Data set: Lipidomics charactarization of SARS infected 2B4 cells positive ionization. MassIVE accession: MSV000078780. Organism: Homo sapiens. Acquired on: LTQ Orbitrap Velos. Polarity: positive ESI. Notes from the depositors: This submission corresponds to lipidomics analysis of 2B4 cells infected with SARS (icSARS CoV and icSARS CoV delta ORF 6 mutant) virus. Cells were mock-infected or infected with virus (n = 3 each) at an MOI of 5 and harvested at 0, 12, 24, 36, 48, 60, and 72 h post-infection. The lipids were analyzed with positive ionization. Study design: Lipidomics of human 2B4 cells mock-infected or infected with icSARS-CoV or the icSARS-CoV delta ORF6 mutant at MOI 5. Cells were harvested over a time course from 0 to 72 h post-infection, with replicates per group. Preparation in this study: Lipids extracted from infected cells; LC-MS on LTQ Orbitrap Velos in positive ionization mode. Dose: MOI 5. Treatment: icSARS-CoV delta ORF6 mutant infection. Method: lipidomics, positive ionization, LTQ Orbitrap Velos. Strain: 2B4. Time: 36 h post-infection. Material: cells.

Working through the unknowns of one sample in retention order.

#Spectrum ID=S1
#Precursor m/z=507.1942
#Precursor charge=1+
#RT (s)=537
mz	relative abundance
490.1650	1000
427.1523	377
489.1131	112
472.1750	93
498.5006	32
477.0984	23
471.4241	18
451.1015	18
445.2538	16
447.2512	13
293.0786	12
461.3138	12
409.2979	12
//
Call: Mass differences fit NH3 to 490.1650. Tentative formulas, best first: C25H29F2N2O7+ (59% of fragment height); C19H31N4O12+ (59% of fragment height). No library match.

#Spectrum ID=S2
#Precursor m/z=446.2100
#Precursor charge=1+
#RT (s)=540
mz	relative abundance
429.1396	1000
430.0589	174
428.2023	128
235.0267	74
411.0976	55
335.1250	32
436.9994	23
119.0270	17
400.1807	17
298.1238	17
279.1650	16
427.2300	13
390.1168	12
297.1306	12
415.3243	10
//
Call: Ion formula probably C24H32NO7+. This scan alone may not settle the call. Some main peaks are unassigned, so the spectrum may be mixed.

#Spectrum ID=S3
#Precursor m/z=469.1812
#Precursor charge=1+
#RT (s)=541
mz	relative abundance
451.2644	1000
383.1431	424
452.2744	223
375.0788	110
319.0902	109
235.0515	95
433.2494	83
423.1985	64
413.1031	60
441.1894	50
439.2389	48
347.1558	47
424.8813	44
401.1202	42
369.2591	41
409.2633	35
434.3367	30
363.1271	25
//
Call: Ion formula probably C24H30NaO8+. This scan alone may not settle the call. Some main peaks are unassigned, so the spectrum may be mixed.

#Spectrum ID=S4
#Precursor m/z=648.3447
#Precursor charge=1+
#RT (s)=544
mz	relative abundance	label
631.3455	1000
559.2548	598	C30H39O10+ loss of C3H11N3
630.4321	158
541.2333	75
613.3139	73	C33H45N2O9+ loss of H2O + NH3
515.3409	65	C30H47N2O5+ loss of C3H3NO5
648.3391	60	C33H50N3O10+ (precursor)
639.6691	57
411.0502	39
612.3800	28
557.3156	20
487.1346	20
632.2611	17
595.3314	17
529.2664	17
636.1638	17
604.2751	15
605.2485	15
//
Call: Ion C33H50N3O10+, likely [M+NH4]+ of C33H46N2O10; structure open. This scan alone may not settle the call.

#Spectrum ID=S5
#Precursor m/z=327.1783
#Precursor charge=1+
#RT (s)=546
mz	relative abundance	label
135.0797	1000	C9H11O+ loss of C8H16O5
207.1005	710	C12H15O3+ loss of C5H12O3
235.0952	568
253.1054	438	C13H17O5+ loss of C4H10O
98.9837	175
173.0949	117	C12H13O+ loss of C5H14O5
175.0744	115	C11H11O2+ loss of C6H16O4
271.1081	106
215.0455	102
309.1465	100
133.0642	92	C9H9O+ loss of C8H18O5
137.0589	76	C8H9O2+ loss of C9H18O4
197.1524	75	C12H21O2+ loss of C5H6O4
281.1531	53
107.0487	53	C7H7O+
174.9914	45
133.0852	34
311.9400	32
//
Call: Ion C17H27O6+, likely [M+H]+ of C17H26O6; structure open. This scan alone may not settle the call.

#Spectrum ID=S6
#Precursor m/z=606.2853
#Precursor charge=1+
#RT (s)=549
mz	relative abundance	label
113.0590	1000	C6H9O2+
95.0850	545	C7H11+
209.1159	339	C12H17O3+
109.1004	331	C8H13+
97.1006	305	C7H13+
173.0948	268	C12H13O+
135.1160	217	C10H15+
121.1004	208	C9H13+
111.1161	180	C8H15+
123.1161	177	C9H15+
265.2509	161	C18H33O+
149.1314	114	C11H17+
247.2404	92	C18H31+
135.0791	78	C9H11O+
267.2662	75	C18H35O+
137.1316	73	C10H17+
93.0697	67	C7H9+
107.0849	62	C8H11+
//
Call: Ion C31H44NO11+, likely [M+NH4]+ of C31H40O11; structure open.

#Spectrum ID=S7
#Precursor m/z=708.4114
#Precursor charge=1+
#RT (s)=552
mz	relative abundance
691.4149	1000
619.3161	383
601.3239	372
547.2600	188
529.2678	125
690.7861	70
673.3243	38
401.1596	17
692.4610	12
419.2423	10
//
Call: The ion is C34H62NO14+. This scan alone may not settle the call.

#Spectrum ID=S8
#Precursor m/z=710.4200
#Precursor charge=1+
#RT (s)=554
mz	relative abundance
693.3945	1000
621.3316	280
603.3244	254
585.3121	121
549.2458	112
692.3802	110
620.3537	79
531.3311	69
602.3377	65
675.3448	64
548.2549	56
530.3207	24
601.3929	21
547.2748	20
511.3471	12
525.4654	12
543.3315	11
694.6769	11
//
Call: Ion formula probably C34H62NO14+. What was isolated is the M+2 isotope of that ion.

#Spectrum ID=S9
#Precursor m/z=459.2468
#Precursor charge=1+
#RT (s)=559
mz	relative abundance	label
373.1689	1000
441.2417	396
287.0944	286
355.1483	79	C21H23O5+ loss of C4H12N2O
269.0793	16
372.1869	13
225.1019	12
243.0985	12
119.0455	11
//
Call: Ion C25H35N2O6+, likely [M+H]+ of C25H34N2O6; structure open. Likely class: Benzene and substituted derivatives. This scan alone may not settle the call.
Candidates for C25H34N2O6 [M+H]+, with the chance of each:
CC(C)(CO)COC(=O)Nc1ccc(Cc2ccc(NC(=O)OCC(C)(C)CO)cc2)cc1 (in silico): 0.08
O=C(Nc1ccc(Cc2ccc(NC(=O)OCCCCCO)cc2)cc1)OCCCCCO (in silico): 0.03
none of these: 0.89

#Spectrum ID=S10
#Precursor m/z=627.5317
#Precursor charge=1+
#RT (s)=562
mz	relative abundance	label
341.3025	1000	C21H41O3+
95.0850	383	C7H11+
119.0847	260	C9H11+
627.5308	203	C41H71O4+ (precursor)
109.1005	198	C8H13+
203.1782	176	C15H23+
91.0538	171	C7H7+
133.1004	170	C10H13+
97.1006	155	C7H13+
105.0692	141	C8H9+
93.0694	133	C7H9+
121.1004	120	C9H13+
123.1159	113	C9H15+
131.0846	93	C10H11+
395.3123	91	C24H43O4+
107.0849	84	C8H11+
147.1165	82	C11H15+
117.0691	78	C9H9+
//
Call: Ion formula probably C41H71O4+.

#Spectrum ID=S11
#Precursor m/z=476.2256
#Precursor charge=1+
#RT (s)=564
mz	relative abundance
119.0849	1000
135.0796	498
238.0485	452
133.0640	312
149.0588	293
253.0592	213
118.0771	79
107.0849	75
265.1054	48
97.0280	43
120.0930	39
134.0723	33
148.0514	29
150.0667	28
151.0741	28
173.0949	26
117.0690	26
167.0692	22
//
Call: Tentative formulas, best first: C25H34NO8+ (98% of fragment height). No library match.

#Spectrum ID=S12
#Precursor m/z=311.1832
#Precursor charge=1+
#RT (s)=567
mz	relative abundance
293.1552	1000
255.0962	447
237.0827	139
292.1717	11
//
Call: Ion formula probably C17H27O5+. Another ion of the same compound would help confirm this. Some main peaks are unassigned, so the spectrum may be mixed.

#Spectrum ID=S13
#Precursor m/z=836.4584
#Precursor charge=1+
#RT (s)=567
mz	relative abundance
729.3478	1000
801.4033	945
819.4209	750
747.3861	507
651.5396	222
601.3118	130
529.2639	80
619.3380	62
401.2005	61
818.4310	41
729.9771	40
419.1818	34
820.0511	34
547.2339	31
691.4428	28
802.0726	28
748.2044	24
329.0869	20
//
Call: Ion formula probably C40H70NO17+. This scan alone may not settle the call. Some main peaks are unassigned, so the spectrum may be mixed.

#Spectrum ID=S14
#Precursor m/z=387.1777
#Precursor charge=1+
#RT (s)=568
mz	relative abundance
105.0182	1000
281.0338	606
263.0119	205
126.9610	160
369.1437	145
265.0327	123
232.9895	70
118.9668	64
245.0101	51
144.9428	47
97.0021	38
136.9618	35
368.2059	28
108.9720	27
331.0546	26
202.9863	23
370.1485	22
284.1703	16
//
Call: Ion formula probably C22H27O6+. This scan alone may not settle the call. Some main peaks are unassigned, so the spectrum may be mixed.

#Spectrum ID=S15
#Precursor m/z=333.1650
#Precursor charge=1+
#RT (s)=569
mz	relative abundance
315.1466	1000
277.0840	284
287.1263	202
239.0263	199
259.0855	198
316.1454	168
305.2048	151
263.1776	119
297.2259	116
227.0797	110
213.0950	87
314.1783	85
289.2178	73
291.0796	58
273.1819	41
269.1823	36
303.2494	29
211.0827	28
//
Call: Ion formula probably C17H26NaO5+. This scan alone may not settle the call. Some main peaks are unassigned, so the spectrum may be mixed.
